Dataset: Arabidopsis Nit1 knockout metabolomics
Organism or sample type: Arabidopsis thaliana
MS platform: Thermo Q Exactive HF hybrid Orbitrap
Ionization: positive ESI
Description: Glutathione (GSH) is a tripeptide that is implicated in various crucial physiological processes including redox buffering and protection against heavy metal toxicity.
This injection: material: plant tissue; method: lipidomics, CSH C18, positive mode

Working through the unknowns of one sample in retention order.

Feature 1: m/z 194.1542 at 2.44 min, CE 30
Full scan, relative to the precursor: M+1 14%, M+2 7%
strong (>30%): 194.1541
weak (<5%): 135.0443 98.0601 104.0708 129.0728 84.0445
Tentative composition C12H20NO+. The call may need more than this one scan.

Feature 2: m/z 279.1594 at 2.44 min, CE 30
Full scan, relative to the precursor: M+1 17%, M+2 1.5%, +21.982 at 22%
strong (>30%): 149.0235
[M+H]+ of C16H22O4; a weak lead is Dibutyl phthalate, CCCCOC(=O)c1ccccc1C(=O)OCCCC or something close to it. Class: Benzene and substituted derivatives.
Peak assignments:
- 149.0235 C8H5O3+ (C8H18O lost)
Chance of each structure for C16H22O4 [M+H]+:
- Dibutyl phthalate, CCCCOC(=O)c1ccccc1C(=O)OCCCC, p=48%
- Diisobutyl phthalate, CC(C)COC(=O)c1ccccc1C(=O)OCC(C)C, p=5%
- Octyl hydrogen phthalate, CCCCCCCCOC(=O)c1ccccc1C(=O)O, p=4%
- Butyl isobutyl phthalate, CCCCOC(=O)c1ccccc1C(=O)OCC(C)C, p=4%
- something else, p=39%

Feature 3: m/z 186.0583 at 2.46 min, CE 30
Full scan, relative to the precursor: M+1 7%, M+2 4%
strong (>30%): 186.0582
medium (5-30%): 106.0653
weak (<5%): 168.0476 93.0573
Tentative composition C8H12NO2S+. The call may need more than this one scan.
Peak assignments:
- 186.0582 C8H12NO2S+ precursor
- 168.0476 C8H10NOS+ (H2O lost)
- 106.0653 C7H8N+ (CH4O2S lost)
- 93.0573 C6H7N+•

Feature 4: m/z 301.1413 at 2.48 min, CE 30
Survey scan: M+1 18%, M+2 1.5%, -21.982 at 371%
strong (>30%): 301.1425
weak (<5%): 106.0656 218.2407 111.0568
Ion formula C16H22NaO4+; adduct and structure open. Another ion of the same compound would help confirm this.

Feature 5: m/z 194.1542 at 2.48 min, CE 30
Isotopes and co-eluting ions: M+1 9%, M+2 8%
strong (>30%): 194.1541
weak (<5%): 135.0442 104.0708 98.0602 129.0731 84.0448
Tentative composition C12H20NO+. The call may need more than this one scan.

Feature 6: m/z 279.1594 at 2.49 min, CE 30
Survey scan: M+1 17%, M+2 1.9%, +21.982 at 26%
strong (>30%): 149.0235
[M+H]+ of C16H22O4; a weak lead is Dibutyl phthalate, CCCCOC(=O)c1ccccc1C(=O)OCCCC or something close to it. Class: Benzene and substituted derivatives.
Peak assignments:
- 149.0235 C8H5O3+ (C8H18O lost)
Chance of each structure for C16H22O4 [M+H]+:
- Dibutyl phthalate, CCCCOC(=O)c1ccccc1C(=O)OCCCC, p=47%
- Diisobutyl phthalate, CC(C)COC(=O)c1ccccc1C(=O)OCC(C)C, p=4%
- Octyl hydrogen phthalate, CCCCCCCCOC(=O)c1ccccc1C(=O)O, p=3%
- something else, p=46%

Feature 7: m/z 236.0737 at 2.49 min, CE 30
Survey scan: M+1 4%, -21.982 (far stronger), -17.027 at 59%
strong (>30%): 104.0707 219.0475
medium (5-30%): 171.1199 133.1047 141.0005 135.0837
Tentative composition C12H14NO2S+. The call may need more than this one scan.
Peak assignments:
- 219.0475 C12H11O2S+ (NH3 lost)
- 141.0005 C6H5O2S+ (C6H9N lost)

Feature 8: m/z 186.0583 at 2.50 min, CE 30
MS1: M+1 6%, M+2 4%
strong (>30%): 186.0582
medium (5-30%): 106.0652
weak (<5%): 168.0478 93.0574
Tentative composition C8H12NO2S+. The call may need more than this one scan.
Peak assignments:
- 186.0582 C8H12NO2S+ precursor
- 168.0478 C8H10NOS+ (H2O lost)
- 106.0652 C7H8N+ (CH4O2S lost)
- 93.0574 C6H7N+•

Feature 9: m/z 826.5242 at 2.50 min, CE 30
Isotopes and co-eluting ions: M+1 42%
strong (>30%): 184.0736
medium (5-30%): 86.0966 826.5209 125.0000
Tentative composition C44H77NO11P+. Class: Glycerophospholipids. Another ion of the same compound would help confirm this.
Peak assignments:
- 826.5209 C44H77NO11P+ precursor
- 184.0736 C5H15NO4P+
- 125.0000 C2H6O4P+
- 86.0966 C5H12N+

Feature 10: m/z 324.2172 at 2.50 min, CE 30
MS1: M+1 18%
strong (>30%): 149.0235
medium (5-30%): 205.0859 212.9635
Likely formula C18H26O4 ([M+NH4]+, ion C18H30NO4+). Class: Benzene and substituted derivatives.
Peak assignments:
- 149.0235 C8H5O3+ (C10H25NO lost)
Chance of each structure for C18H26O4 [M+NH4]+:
- 1-O-butyl 2-O-hexyl benzene-1,2-dicarboxylate, CCCCCCOC(=O)c1ccccc1C(=O)OCCCC, p=12%
- something else, p=88%

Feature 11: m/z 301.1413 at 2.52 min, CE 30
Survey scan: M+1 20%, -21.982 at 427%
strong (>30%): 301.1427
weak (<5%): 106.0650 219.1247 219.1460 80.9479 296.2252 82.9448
Ion formula C16H22NaO4+; adduct and structure open. Another ion of the same compound would help confirm this.

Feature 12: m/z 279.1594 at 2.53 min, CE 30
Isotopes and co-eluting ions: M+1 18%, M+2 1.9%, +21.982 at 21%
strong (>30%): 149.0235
[M+H]+ of C16H22O4; a weak lead is Dibutyl phthalate, CCCCOC(=O)c1ccccc1C(=O)OCCCC or something close to it. Class: Benzene and substituted derivatives.
Peak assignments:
- 149.0235 C8H5O3+ (C8H18O lost)
Chance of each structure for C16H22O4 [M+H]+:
- Dibutyl phthalate, CCCCOC(=O)c1ccccc1C(=O)OCCCC, p=48%
- Diisobutyl phthalate, CC(C)COC(=O)c1ccccc1C(=O)OCC(C)C, p=6%
- Octyl hydrogen phthalate, CCCCCCCCOC(=O)c1ccccc1C(=O)O, p=5%
- Butyl isobutyl phthalate, CCCCOC(=O)c1ccccc1C(=O)OCC(C)C, p=4%
- something else, p=37%

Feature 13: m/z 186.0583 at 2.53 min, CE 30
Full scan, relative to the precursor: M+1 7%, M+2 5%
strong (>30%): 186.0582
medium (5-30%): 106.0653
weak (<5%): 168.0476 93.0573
Tentative composition C8H12NO2S+. The call may need more than this one scan.
Peak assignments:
- 186.0582 C8H12NO2S+ precursor
- 168.0476 C8H10NOS+ (H2O lost)
- 106.0653 C7H8N+ (CH4O2S lost)
- 93.0573 C6H7N+•

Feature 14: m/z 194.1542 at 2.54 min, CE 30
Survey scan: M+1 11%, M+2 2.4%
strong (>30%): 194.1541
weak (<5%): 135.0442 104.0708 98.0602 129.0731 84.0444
Tentative composition C12H20NO+. The call may need more than this one scan.

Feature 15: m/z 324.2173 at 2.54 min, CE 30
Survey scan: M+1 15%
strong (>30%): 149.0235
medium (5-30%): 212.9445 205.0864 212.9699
Likely Dipentyl phthalate, CCCCCOC(=O)c1ccccc1C(=O)OCCCCC or a close isomer (C18H26O4, [M+NH4]+). Class: Benzene and substituted derivatives.
Peak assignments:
- 149.0235 C8H5O3+ (C10H25NO lost)

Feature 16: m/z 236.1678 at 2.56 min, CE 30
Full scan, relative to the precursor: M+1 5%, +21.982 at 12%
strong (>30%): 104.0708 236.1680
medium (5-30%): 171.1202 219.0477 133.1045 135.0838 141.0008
Ranked ion formulas (unconfirmed): C11H26NO2S+ (68% of fragment height). The first would be C11H25NO2S as [M+H]+. Assuming C11H26NO2S+: fragment formulas: 171.1202 C10H19S+, 135.0838 C6H15OS+, 133.1045 C7H17S+, 104.0708 C4H10NO2+. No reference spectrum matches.

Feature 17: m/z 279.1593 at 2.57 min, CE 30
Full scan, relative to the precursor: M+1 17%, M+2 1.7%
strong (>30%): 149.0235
[M+H]+ of C16H22O4; a weak lead is Dibutyl phthalate, CCCCOC(=O)c1ccccc1C(=O)OCCCC or something close to it. Class: Benzene and substituted derivatives.
Peak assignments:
- 149.0235 C8H5O3+ (C8H18O lost)
Chance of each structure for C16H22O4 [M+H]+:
- Dibutyl phthalate, CCCCOC(=O)c1ccccc1C(=O)OCCCC, p=48%
- Diisobutyl phthalate, CC(C)COC(=O)c1ccccc1C(=O)OCC(C)C, p=7%
- Octyl hydrogen phthalate, CCCCCCCCOC(=O)c1ccccc1C(=O)O, p=6%
- something else, p=39%

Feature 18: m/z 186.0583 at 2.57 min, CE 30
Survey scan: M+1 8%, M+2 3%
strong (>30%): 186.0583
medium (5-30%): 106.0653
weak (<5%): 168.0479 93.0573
Tentative composition C8H12NO2S+. The call may need more than this one scan.
Peak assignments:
- 186.0583 C8H12NO2S+ precursor
- 168.0479 C8H10NOS+ (H2O lost)
- 106.0653 C7H8N+ (CH4O2S lost)
- 93.0573 C6H7N+•

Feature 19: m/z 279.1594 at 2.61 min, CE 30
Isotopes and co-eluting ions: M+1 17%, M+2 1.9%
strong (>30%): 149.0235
[M+H]+ of C16H22O4; a weak lead is Dibutyl phthalate, CCCCOC(=O)c1ccccc1C(=O)OCCCC or something close to it. Class: Benzene and substituted derivatives.
Peak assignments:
- 149.0235 C8H5O3+ (C8H18O lost)
Chance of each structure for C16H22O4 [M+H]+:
- Dibutyl phthalate, CCCCOC(=O)c1ccccc1C(=O)OCCCC, p=47%
- Diisobutyl phthalate, CC(C)COC(=O)c1ccccc1C(=O)OCC(C)C, p=6%
- Octyl hydrogen phthalate, CCCCCCCCOC(=O)c1ccccc1C(=O)O, p=5%
- something else, p=42%

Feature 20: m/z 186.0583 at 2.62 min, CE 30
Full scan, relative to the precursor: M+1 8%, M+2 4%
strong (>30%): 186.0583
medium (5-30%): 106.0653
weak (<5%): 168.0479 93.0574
Tentative composition C8H12NO2S+. The call may need more than this one scan.
Peak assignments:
- 186.0583 C8H12NO2S+ precursor
- 168.0479 C8H10NOS+ (H2O lost)
- 106.0653 C7H8N+ (CH4O2S lost)
- 93.0574 C6H7N+•

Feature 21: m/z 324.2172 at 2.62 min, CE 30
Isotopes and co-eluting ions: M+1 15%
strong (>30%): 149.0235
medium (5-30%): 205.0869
Likely Dipentyl phthalate, CCCCCOC(=O)c1ccccc1C(=O)OCCCCC or a close isomer (C18H26O4, [M+NH4]+). Class: Benzene and substituted derivatives.
Peak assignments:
- 149.0235 C8H5O3+ (C10H25NO lost)

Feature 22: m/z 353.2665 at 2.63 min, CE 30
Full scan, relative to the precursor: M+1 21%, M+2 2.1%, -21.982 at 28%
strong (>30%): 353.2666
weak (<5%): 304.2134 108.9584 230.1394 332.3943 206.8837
Ion formula C19H38NaO4+; adduct and structure open. Another ion of the same compound would help confirm this.

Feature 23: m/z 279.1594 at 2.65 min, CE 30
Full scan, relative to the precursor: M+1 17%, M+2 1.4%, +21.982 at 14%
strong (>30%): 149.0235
[M+H]+ of C16H22O4; a weak lead is Dibutyl phthalate, CCCCOC(=O)c1ccccc1C(=O)OCCCC or something close to it. Class: Benzene and substituted derivatives.
Peak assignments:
- 149.0235 C8H5O3+ (C8H18O lost)
Chance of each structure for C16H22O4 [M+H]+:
- Dibutyl phthalate, CCCCOC(=O)c1ccccc1C(=O)OCCCC, p=47%
- Octyl hydrogen phthalate, CCCCCCCCOC(=O)c1ccccc1C(=O)O, p=5%
- Diisobutyl phthalate, CC(C)COC(=O)c1ccccc1C(=O)OCC(C)C, p=5%
- something else, p=43%

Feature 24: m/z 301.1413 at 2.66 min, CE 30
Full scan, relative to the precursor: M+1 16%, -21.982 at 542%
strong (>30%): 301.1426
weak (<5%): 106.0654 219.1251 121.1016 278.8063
Ion formula C16H22NaO4+; adduct and structure open. Another ion of the same compound would help confirm this.

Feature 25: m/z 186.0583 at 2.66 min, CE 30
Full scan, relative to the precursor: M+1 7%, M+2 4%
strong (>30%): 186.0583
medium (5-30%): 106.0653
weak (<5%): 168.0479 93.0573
Tentative composition C8H12NO2S+. The call may need more than this one scan.
Peak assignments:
- 186.0583 C8H12NO2S+ precursor
- 168.0479 C8H10NOS+ (H2O lost)
- 106.0653 C7H8N+ (CH4O2S lost)
- 93.0573 C6H7N+•

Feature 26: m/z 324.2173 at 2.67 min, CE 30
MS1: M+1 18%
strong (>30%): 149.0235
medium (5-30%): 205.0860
Likely formula C18H26O4 ([M+NH4]+, ion C18H30NO4+). Class: Benzene and substituted derivatives.
Peak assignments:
- 149.0235 C8H5O3+ (C10H25NO lost)
Chance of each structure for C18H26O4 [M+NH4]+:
- 1-O-butyl 2-O-hexyl benzene-1,2-dicarboxylate, CCCCCCOC(=O)c1ccccc1C(=O)OCCCC, p=12%
- something else, p=88%

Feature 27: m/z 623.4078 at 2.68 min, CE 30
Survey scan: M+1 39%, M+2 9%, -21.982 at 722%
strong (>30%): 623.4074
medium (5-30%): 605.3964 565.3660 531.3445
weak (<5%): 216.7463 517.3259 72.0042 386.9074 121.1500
Likely formula C40H56O4 ([M+Na]+, ion C40H56NaO4+). Class: Prenol lipids.
Peak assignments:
- 623.4074 C40H56NaO4+ precursor
- 605.3964 C40H54NaO3+ (H2O lost)
- 565.3660 C37H50NaO3+ (C3H6O lost)
- 531.3445 C33H48NaO4+ (C7H8 lost)
Chance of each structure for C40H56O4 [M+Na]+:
- 9'-cis-neoxanthin, CC(C=C=C1C(C)(C)CC(O)CC1(C)O)=CC=CC(C)=CC=CC=C(C)C=CC=C(C)C=CC12OC1(C)CC(O)CC2(C)C, p=12%
- CC(=O)CC(O)CC(C)=C(C)CC(=O)C(C)=CC=CC(C)=CC=CC=C(C)C=CC=C(C)C=CC1=C(C)CC(O)CC1(C)C (in silico), p=5%
- capsorubin, CC(C=CC=C(C)C=CC(=O)C1(C)CC(O)CC1(C)C)=CC=CC=C(C)C=CC=C(C)C=CC(=O)C1(C)CC(O)CC1(C)C, p=3%
- something else, p=80%

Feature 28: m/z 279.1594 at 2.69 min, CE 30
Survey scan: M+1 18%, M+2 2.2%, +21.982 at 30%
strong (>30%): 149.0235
[M+H]+ of C16H22O4; a weak lead is Dibutyl phthalate, CCCCOC(=O)c1ccccc1C(=O)OCCCC or something close to it. Class: Benzene and substituted derivatives.
Peak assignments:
- 149.0235 C8H5O3+ (C8H18O lost)
Chance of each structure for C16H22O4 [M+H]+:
- Dibutyl phthalate, CCCCOC(=O)c1ccccc1C(=O)OCCCC, p=48%
- Diisobutyl phthalate, CC(C)COC(=O)c1ccccc1C(=O)OCC(C)C, p=5%
- Octyl hydrogen phthalate, CCCCCCCCOC(=O)c1ccccc1C(=O)O, p=4%
- Butyl isobutyl phthalate, CCCCOC(=O)c1ccccc1C(=O)OCC(C)C, p=4%
- something else, p=39%

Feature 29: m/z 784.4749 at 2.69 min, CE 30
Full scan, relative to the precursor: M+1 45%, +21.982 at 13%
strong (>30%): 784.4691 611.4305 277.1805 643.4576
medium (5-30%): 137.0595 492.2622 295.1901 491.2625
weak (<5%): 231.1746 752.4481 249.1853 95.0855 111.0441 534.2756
Precursor loses CH4O to 752.4481. Low-mass fragments fit 111.0441 C6H7O2+, 95.0855 C7H11+. No confident formula. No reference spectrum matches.
